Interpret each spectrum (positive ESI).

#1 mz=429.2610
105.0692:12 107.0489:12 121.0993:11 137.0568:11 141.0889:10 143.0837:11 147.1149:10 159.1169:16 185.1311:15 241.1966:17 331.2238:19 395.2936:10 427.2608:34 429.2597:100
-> Best ion formula, uncertain: C24H38NaO5+. A better scan would help confirm this. It comes off at 5.0 min.

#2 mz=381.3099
135.0802:17[C9H11O+] 149.0951:20[C10H13O+] 151.0750:43[C9H11O2+] 163.0743:53[C10H11O2+] 165.0905:18[C10H13O2+] 187.1102:18 247.2053:22[C17H27O+ (loss of C5H14N2O2)] 257.1910:20 275.2000:35 292.2240:47 346.2727:100[C22H36NO2+ (loss of H2O + NH3)] 347.2746:29 363.2994:91[C22H39N2O2+ (loss of H2O)] 364.3016:16
-> Best ion formula, uncertain: C22H41N2O3+. Confidence 0.55. It comes off at 5.1 min.

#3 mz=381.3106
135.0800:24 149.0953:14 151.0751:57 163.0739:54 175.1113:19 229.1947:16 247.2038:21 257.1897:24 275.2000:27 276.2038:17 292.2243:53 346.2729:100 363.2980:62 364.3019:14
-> Best ion formula, uncertain: C22H41N2O3+. A better scan would help confirm this. It comes off at 5.2 min.

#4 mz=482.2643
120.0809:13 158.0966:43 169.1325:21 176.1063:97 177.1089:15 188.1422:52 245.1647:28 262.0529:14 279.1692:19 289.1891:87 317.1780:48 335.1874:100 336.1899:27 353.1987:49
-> Fragments with one fitting formula: 158.0966 C11H12N+, 120.0809 C8H10N+. No confident formula. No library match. It comes off at 5.2 min.

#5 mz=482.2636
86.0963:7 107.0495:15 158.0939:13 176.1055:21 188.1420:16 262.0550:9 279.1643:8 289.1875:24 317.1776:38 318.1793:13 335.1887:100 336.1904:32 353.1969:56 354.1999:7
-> Fragments with one fitting formula: 107.0495 C7H7O+, 86.0963 C5H12N+. No confident formula. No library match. It comes off at 5.2 min.

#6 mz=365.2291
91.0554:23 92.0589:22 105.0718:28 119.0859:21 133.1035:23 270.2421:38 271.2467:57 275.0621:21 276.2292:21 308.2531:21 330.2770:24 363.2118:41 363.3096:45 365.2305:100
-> Fragments with one fitting formula: 119.0859 C9H11+. No confident formula. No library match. It comes off at 5.3 min.

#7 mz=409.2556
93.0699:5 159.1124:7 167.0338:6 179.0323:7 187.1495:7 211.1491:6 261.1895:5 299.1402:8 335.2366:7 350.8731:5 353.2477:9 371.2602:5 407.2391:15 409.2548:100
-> Fragments with one fitting formula: 93.0699 C7H9+. No confident formula. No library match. It comes off at 5.3 min.

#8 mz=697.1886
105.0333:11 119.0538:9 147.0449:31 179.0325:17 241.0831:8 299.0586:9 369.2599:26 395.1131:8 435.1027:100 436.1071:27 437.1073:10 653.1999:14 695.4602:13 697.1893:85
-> Precursor loses CO2 to 653.1999. No confident formula. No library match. It comes off at 5.4 min.

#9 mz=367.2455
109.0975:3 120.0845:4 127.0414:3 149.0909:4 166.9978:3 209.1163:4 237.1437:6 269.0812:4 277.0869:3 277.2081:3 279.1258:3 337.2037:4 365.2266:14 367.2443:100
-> No confident formula. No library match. It comes off at 5.4 min.

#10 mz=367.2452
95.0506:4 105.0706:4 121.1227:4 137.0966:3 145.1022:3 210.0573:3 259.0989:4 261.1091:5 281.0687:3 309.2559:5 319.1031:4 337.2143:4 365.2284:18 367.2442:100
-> Fragments with one fitting formula: 137.0966 C9H13O+, 105.0706 C8H9+. No confident formula. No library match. It comes off at 5.5 min.

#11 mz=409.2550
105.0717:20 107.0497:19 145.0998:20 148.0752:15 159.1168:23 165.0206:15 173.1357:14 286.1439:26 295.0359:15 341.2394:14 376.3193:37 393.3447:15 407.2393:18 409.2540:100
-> Fragments with one fitting formula: 159.1168 C12H15+, 107.0497 C7H7O+. No confident formula. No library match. It comes off at 5.5 min.

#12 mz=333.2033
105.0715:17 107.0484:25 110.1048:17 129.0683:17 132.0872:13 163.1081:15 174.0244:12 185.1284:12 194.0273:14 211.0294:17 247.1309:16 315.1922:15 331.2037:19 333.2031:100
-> Best ion formula, uncertain: C18H30NaO4+. It comes off at 5.5 min.

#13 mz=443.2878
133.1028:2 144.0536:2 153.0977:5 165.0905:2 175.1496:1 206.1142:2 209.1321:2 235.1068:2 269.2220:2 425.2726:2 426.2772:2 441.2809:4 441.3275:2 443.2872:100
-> Best ion formula, uncertain: C24H40N2NaO4+. A better scan would help confirm this. It comes off at 5.6 min.

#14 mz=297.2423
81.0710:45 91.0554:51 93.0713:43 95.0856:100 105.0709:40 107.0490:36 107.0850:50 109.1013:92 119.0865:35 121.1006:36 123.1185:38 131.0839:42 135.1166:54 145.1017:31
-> The ion is C18H33O3+. It comes off at 5.6 min.

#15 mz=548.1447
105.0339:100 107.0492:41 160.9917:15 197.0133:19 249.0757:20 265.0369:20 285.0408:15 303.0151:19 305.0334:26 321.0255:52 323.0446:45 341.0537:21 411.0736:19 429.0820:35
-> Fragments with one fitting formula: 107.0492 C7H7O+. No confident formula. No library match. It comes off at 5.7 min.

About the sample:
Source: Mus musculus
Mass spectrometer: maXis
Material: feces
Treatment stage: Treatment
Treatment: 2FL in drinking water
Time: day of treatment: d7
Method: C18 reverse phase, positive ESI LC-MS/MS
Accession: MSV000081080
